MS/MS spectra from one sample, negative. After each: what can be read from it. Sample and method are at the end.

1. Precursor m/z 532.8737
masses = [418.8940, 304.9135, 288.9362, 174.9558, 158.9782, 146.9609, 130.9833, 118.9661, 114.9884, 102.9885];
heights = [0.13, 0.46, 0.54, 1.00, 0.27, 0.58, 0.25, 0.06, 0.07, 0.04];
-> Reads as inorganic or metal-containing ion.

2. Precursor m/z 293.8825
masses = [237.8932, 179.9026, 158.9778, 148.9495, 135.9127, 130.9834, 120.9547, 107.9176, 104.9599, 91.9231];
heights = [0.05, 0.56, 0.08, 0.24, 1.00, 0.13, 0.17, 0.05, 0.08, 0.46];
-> Reads as inorganic or metal-containing ion.

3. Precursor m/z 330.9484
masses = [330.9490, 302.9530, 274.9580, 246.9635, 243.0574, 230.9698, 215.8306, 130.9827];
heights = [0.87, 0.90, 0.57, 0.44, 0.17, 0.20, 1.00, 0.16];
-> Reads as inorganic or metal-containing ion.

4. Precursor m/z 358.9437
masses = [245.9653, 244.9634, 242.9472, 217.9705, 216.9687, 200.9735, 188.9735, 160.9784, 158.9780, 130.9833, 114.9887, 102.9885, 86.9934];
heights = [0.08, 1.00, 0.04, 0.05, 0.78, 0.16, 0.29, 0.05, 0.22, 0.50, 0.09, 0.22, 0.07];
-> Reads as inorganic or metal-containing ion.

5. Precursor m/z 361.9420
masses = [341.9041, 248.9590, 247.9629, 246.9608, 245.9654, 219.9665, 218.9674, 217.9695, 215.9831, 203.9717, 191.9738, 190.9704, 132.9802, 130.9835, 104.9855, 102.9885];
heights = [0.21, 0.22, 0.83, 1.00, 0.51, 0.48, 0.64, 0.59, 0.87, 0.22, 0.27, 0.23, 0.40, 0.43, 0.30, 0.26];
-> Reads as inorganic or metal-containing ion.

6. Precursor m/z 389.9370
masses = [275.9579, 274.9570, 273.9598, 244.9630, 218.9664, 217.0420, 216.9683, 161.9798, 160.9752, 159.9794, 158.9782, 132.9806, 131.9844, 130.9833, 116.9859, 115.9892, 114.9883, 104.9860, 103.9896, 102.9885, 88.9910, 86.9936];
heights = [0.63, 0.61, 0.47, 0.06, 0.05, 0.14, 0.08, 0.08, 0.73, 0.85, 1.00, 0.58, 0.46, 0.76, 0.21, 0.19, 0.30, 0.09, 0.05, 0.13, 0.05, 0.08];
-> Reads as inorganic or metal-containing ion.

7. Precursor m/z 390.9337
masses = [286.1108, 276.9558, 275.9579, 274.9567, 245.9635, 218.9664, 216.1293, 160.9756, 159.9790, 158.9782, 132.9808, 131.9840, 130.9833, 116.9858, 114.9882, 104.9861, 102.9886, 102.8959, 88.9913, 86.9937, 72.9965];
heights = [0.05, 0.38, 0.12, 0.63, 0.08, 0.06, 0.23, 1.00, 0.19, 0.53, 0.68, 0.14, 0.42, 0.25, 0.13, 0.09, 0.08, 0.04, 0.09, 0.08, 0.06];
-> Reads as inorganic or metal-containing ion.

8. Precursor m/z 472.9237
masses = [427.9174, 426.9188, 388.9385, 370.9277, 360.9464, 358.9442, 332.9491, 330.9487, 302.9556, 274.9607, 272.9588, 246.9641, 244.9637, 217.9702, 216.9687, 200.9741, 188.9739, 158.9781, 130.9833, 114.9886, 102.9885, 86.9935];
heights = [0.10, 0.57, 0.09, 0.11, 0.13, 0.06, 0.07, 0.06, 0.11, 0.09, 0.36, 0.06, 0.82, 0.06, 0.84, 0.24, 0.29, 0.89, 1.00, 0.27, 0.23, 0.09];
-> Reads as inorganic or metal-containing ion.

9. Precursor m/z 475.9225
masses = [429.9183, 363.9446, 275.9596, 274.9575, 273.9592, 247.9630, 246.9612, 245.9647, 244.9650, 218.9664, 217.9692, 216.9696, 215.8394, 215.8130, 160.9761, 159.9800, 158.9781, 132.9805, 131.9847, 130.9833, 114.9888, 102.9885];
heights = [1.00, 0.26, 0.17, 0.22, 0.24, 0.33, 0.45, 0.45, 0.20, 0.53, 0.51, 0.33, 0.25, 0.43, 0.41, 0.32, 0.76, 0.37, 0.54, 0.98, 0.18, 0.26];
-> Reads as inorganic or metal-containing ion.

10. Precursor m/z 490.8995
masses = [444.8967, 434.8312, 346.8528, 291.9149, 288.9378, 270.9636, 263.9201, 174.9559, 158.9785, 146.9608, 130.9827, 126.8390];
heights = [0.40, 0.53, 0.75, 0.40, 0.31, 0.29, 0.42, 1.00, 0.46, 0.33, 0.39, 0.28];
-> Reads as inorganic or metal-containing ion.

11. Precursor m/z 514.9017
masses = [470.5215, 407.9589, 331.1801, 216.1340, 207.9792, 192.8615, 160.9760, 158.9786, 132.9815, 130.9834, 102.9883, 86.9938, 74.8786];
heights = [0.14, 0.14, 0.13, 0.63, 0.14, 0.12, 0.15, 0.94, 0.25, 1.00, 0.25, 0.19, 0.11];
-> Reads as inorganic or metal-containing ion.

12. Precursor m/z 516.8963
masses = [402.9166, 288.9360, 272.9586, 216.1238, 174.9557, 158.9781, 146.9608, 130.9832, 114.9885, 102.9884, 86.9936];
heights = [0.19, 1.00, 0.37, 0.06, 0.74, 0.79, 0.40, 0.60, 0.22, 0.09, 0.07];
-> Reads as inorganic or metal-containing ion.

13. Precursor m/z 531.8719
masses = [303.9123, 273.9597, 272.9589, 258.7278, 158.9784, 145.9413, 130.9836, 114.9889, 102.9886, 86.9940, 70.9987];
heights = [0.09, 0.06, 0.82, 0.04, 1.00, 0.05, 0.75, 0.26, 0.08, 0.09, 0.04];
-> Reads as inorganic or metal-containing ion.

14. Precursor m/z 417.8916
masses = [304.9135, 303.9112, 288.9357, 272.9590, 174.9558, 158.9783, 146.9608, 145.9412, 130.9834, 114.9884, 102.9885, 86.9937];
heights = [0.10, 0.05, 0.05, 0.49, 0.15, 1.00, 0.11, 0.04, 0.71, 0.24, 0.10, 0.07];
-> Reads as inorganic or metal-containing ion.

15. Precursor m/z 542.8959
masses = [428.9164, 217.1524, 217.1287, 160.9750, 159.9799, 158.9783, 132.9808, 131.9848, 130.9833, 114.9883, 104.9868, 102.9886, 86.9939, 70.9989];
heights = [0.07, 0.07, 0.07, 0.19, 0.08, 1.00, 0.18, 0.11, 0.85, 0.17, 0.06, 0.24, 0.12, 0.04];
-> Reads as inorganic or metal-containing ion.

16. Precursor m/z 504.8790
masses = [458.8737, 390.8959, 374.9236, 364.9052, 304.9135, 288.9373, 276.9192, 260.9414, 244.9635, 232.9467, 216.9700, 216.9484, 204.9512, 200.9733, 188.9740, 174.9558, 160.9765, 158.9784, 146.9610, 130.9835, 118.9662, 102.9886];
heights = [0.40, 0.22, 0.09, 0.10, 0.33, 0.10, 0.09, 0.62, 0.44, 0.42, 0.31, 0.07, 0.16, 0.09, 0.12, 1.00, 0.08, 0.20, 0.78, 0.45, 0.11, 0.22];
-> Reads as inorganic or metal-containing ion.

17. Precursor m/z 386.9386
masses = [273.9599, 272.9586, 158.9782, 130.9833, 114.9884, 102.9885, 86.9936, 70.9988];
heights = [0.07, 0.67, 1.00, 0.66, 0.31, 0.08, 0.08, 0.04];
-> Reads as inorganic or metal-containing ion.

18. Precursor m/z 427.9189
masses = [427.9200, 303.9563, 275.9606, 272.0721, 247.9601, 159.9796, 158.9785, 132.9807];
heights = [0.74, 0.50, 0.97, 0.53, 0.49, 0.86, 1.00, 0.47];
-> Reads as inorganic or metal-containing ion.

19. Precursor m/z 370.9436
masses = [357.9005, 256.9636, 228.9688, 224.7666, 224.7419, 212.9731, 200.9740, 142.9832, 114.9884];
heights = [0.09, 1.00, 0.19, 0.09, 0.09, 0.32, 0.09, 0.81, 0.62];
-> Reads as inorganic or metal-containing ion.

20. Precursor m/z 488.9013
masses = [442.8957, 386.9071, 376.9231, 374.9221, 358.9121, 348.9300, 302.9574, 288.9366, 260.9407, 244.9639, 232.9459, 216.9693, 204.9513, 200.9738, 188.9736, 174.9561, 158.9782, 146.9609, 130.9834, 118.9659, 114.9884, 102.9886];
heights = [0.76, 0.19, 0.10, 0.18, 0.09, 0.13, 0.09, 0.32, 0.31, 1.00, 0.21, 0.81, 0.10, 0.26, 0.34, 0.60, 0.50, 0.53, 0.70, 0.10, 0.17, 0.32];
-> Reads as inorganic or metal-containing ion.

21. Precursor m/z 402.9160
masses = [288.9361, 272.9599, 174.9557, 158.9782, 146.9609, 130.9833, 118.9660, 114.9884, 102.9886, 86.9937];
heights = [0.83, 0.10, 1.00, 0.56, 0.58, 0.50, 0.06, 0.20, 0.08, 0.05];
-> Reads as inorganic or metal-containing ion.

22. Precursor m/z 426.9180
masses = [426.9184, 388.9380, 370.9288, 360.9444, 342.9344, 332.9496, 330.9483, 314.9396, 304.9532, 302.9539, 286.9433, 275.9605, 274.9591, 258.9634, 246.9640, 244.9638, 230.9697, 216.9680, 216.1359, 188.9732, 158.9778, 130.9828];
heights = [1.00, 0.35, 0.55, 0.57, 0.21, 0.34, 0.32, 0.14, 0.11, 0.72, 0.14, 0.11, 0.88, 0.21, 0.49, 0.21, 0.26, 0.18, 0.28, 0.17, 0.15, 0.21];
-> Reads as inorganic or metal-containing ion.
